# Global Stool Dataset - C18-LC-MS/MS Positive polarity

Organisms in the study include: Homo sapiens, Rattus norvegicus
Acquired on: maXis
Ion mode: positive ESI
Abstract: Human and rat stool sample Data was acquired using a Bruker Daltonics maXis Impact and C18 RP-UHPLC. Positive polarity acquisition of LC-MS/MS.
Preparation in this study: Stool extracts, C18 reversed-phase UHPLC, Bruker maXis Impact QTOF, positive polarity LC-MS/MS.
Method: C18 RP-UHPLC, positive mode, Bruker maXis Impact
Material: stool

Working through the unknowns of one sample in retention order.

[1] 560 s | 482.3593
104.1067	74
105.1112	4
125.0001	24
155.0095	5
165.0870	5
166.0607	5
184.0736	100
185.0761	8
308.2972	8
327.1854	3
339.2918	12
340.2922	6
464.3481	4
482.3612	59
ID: Peaks explained: 184.0736 C5H15NO4P+, 104.1067 C5H14NO+. Likely the lipid LPC O-16:0 (C24H52NO6P, [M+H]+). Estimated probability 0.72.

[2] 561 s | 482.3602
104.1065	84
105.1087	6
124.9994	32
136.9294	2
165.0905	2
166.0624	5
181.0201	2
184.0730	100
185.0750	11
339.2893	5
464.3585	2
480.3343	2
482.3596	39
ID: Likely the lipid LPC O-16:0 (C24H52NO6P, [M+H]+). Estimated probability 0.74.

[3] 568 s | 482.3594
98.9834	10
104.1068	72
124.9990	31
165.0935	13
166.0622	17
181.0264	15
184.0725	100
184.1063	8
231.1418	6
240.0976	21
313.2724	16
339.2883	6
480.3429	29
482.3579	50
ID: Fragments: 240.0976 C8H19NO5P+, 184.0725 C5H15NO4P+, 124.9990 C2H6O4P+, 104.1068 C5H14NO+. Likely the lipid LPC O-16:0 (C24H52NO6P, [M+H]+). Estimated probability 0.71.

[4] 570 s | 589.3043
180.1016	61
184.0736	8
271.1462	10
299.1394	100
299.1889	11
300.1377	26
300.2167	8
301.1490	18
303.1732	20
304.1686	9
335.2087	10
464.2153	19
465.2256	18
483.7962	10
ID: Ion formula probably C33H41N4O6+. A better scan would help confirm this. Estimated probability 0.63.
Structure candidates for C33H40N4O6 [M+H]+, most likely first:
- CCC1=C(C)C(=Cc2[nH]c(Cc3[nH]c(C=C4NC(=O)C(C)=C4CC)c(C)c3CCC(=O)O)c(CCC(=O)O)c2C)NC1=O: 0.21
- CCC1=C(C)C(Cc2[nH]c(Cc3[nH]c(CC4=NC(=O)C(C)=C4CC)c(C)c3CCC(=O)O)c(CCC(=O)O)c2C)=NC1=O: 0.03
- something else: 0.76

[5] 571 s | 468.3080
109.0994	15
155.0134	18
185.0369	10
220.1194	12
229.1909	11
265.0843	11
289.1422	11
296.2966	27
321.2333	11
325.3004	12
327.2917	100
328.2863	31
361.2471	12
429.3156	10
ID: The ion is C22H47NO7P+.

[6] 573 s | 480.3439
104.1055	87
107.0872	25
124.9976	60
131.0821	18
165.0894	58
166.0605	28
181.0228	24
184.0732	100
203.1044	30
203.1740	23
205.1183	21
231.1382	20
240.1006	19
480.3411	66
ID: Fragments: 184.0732 C5H15NO4P+, 104.1055 C5H14NO+. Ion C24H51NO6P+, likely [M+H]+ of C24H50NO6P; structure open.

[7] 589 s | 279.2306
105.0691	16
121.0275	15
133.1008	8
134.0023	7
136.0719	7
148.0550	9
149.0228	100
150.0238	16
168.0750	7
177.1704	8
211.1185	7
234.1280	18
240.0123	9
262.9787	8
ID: Ion formula probably C18H31O2+. A better scan would help confirm this. Much of the strong signal is not assigned to this ion.

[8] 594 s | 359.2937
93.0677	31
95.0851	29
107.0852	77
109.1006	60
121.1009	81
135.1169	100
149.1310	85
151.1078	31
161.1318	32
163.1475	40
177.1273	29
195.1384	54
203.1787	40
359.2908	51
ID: [M+H-H2O]+ of C24H40O3; a weak lead is Lithocholic acid, CC(CCC(=O)O)C1CCC2C3CCC4CC(O)CCC4(C)C3CCC12C or something close to it. Estimated probability 0.54.
Structure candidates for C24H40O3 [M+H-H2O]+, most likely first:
- Lithocholic acid, CC(CCC(=O)O)C1CCC2C3CCC4CC(O)CCC4(C)C3CCC12C: 0.42
- CC(CCC(=O)O)C1CCC2C3CCC4CCCC(O)C4(C)C3CCC12C: 0.04
- CC(CCC1CCC2C3CCC4CC(O)CCC4(C)C3CCC12C)C(=O)O: 0.03
- something else: 0.51

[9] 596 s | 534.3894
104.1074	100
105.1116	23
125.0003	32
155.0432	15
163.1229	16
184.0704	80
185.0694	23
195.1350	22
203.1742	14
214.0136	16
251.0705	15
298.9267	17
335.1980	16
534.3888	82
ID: Main product ions: 335.1980 C16H32O5P+, 125.0003 C2H6O4P+, 104.1074 C5H14NO+. Ion formula probably C28H57NO6P+.

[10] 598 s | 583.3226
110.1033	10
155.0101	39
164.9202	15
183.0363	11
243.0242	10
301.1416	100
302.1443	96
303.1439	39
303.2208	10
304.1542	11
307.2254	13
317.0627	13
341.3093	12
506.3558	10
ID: Ion formula probably C27H52O11P+. This ion alone may not settle the call. Estimated probability 0.66.

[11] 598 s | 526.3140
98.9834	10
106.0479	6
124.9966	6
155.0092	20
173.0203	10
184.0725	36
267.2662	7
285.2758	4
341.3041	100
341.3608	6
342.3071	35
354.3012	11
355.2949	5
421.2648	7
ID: A weak lead: LPS 18:0, C24H48NO9P, [M+H]+. Estimated probability 0.55.

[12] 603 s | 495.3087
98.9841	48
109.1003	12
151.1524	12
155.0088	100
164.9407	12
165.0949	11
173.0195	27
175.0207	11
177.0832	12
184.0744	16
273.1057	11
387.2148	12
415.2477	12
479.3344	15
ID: Ion formula probably C24H48O8P+. Estimated probability 0.52.

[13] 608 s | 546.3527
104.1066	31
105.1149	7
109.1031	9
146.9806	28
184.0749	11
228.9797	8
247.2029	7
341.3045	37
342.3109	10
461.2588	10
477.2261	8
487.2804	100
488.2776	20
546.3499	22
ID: Mass differences fit C3H9N to 487.2804. Assigned ions: 487.2804 C23H45NaO7P+, 341.3045 C21H41O3+. Likely the lipid LPC 18:0 (C26H54NO7P, [M+Na]+). Estimated probability 0.89.

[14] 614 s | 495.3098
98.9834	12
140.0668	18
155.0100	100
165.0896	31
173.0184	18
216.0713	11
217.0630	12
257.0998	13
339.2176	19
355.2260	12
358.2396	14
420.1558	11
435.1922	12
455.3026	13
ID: Ion formula probably C24H48O8P+. A better scan would help confirm this.

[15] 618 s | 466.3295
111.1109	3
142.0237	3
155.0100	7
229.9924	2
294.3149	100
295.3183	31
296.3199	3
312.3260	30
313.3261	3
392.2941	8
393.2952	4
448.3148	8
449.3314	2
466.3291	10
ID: A weak lead: LPE O-18:1, C23H48NO6P, [M+H]+. A better scan would help confirm this. Estimated probability 0.60.

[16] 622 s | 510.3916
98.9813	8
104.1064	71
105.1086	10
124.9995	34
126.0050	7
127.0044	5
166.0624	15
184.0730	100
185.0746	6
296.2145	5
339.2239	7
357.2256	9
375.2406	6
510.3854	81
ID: By mass alone: 104.1064 C5H14NO+. Possible markers: 104.1064 (choline). Formula: undetermined. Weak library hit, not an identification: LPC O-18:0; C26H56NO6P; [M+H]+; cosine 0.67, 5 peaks.

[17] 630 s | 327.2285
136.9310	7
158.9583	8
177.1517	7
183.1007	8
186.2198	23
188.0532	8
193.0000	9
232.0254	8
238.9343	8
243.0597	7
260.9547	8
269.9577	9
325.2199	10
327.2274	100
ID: Ion formula probably C20H32NaO2+. A better scan would help confirm this.

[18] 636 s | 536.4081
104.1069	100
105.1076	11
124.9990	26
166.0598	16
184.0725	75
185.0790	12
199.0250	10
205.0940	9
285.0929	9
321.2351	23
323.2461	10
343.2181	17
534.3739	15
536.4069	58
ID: Assigned ions: 184.0725 C5H15NO4P+, 104.1069 C5H14NO+. Likely the lipid LPC O-20:1 (C28H58NO6P, [M+H]+). Estimated probability 0.74.

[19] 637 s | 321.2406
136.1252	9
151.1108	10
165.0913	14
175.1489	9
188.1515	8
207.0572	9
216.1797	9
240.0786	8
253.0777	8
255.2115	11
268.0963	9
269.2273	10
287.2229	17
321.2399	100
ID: The ion is C20H33O3+. A better scan would help confirm this.

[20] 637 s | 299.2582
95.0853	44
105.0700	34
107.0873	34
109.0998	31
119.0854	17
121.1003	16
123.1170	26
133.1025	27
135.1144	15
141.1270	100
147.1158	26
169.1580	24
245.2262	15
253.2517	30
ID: Mass differences fit CH2O2 to 253.2517, 3 H2O to 245.2262. Ion formula probably C18H35O3+. Estimated probability 0.90.

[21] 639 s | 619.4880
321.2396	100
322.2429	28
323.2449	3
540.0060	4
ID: Ion formula probably C36H68NaO6+. Estimated probability 0.82.

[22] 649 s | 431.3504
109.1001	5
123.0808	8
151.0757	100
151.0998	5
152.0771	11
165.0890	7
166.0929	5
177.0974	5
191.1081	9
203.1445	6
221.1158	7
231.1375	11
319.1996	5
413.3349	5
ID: Ion formula probably C28H47O3+. A better scan would help confirm this. Estimated probability 0.78.

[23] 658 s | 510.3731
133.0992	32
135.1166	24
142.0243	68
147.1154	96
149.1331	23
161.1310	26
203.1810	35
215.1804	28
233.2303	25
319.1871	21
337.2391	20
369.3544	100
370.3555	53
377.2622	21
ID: Mass differences fit C2H8NO4P to 369.3544. Ion formula probably C29H53NO4P+. A better scan would help confirm this.

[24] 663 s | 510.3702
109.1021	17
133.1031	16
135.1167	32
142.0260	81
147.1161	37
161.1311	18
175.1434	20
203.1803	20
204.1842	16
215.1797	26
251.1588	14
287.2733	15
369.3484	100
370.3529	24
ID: Mass differences fit C2H8NO4P to 369.3484. Peaks explained: 369.3484 C27H45+, 215.1797 C16H23+, 161.1311 C12H17+, 147.1161 C11H15+, 142.0260 C2H9NO4P+, 135.1167 C10H15+. [M+H]+ of C29H52NO4P; best candidate, uncertain: CC(C)CCCC(C)C1CCC2C3CC=C4CC(OP(=O)(O)OCCN)CCC4(C)C3CCC12C. Estimated probability 0.54.
Structure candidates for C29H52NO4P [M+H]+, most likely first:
- CC(C)CCCC(C)C1CCC2C3CC=C4CC(OP(=O)(O)OCCN)CCC4(C)C3CCC12C: 0.54
- CC(C)CCCC(C)C1CCC2C3CC=C4CC(NCCOP(=O)(O)O)CCC4(C)C3CCC12C (in silico): 0.04
- something else: 0.42

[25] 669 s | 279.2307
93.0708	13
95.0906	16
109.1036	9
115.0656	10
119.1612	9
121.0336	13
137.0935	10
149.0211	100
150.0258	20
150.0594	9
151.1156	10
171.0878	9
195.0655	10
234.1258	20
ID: Ion formula probably C18H31O2+. Much of the strong signal is not assigned to this ion.

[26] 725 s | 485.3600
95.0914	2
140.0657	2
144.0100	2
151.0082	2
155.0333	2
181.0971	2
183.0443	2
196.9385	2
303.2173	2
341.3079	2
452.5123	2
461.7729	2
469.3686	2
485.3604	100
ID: Ion formula probably C29H50NaO4+. This ion alone may not settle the call.

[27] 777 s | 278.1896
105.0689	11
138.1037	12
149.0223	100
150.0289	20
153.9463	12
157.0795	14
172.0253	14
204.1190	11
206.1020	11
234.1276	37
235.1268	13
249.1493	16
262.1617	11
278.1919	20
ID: Ion formula probably C20H24N+. A better scan would help confirm this. Much of the strong signal is not assigned to this ion.

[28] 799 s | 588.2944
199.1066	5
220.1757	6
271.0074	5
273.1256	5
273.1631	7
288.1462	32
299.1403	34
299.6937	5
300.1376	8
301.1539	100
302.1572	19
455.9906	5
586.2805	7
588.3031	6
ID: Formula: undetermined. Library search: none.

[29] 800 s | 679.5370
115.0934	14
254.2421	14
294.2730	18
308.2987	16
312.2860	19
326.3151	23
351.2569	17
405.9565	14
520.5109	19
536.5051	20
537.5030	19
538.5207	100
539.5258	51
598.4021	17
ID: A weak lead: PE-Cer 34:0;O3, C36H75N2O7P, [M+H]+. Estimated probability 0.59.
